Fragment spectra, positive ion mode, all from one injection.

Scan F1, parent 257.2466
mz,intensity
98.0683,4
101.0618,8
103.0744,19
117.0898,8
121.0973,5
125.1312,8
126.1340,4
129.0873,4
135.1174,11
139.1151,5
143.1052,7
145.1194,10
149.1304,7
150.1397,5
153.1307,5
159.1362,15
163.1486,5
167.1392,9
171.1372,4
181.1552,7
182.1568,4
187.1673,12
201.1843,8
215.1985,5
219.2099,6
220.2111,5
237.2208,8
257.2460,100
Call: Losses from the precursor: C3H6 to 215.1985, C4H8 to 201.1843. Main product ions: 187.1673 C11H23O2+, 159.1362 C9H19O2+, 135.1174 C10H15+, 125.1312 C9H17+, 117.0898 C6H13O2+, 103.0744 C5H11O2+. Tentative composition C16H33O2+. RT = 128 s

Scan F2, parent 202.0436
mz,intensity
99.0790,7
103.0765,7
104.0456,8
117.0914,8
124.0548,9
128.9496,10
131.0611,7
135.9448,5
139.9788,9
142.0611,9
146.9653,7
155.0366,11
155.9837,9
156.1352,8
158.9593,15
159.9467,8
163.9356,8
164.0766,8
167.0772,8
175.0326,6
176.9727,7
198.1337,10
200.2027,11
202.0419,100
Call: Losses from the precursor: HCN to 175.0326. Fragments: 175.0326 C9H7N2S+, 131.0611 C8H7N2+. Tentative composition C10H8N3S+. RT = 130 s

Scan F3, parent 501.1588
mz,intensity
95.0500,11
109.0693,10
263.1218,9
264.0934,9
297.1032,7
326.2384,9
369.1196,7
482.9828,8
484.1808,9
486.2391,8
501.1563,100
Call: Tentative composition C20H30NaO13+. Another ion of the same compound would help confirm this. RT = 134 s

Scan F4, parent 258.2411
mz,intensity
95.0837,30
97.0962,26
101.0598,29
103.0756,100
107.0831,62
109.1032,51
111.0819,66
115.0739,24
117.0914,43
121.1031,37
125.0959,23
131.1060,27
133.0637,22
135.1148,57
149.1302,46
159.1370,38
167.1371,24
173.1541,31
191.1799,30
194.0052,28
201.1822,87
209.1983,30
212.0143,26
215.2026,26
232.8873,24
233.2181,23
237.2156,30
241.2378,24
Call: Fragment formulas: 201.1822 C12H25O2+, 135.1148 C10H15+, 107.0831 C8H11+, 103.0756 C5H11O2+. Tentative composition C15H32NO2+. (p = 0.83). RT = 134 s

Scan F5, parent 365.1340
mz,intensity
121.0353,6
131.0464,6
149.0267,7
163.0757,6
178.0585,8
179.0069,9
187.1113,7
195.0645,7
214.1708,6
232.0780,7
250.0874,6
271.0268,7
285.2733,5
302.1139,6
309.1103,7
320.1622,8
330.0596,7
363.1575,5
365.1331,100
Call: Tentative composition C20H22NaO5+. Another ion of the same compound would help confirm this. RT = 141 s

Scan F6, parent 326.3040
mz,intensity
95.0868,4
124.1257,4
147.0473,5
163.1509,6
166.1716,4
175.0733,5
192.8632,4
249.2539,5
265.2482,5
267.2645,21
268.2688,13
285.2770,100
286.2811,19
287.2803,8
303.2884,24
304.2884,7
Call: Tentative composition C20H40NO2+. This scan alone may not settle the call. (p = 0.83). RT = 144 s

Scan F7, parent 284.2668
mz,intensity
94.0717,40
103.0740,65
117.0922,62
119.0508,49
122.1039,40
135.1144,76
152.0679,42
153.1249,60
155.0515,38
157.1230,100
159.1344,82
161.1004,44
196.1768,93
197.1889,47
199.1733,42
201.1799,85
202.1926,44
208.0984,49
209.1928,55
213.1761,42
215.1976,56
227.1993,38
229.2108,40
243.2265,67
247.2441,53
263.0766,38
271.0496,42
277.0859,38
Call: Tentative composition C18H35O2+. What was isolated is the M+1 isotope of that ion. RT = 148 s

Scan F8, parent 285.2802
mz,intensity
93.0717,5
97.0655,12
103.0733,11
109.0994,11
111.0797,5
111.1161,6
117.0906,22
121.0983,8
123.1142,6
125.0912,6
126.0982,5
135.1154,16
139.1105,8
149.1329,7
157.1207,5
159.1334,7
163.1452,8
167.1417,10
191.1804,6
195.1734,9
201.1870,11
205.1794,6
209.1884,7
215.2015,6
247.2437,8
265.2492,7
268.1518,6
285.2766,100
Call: Fragment formulas: 135.1154 C10H15+, 117.0906 C6H13O2+, 97.0655 C6H9O+. Tentative composition C18H37O2+. RT = 159 s

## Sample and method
Sample origin: Homo sapiens
Instrument: maXis
Material: skin swab
Project: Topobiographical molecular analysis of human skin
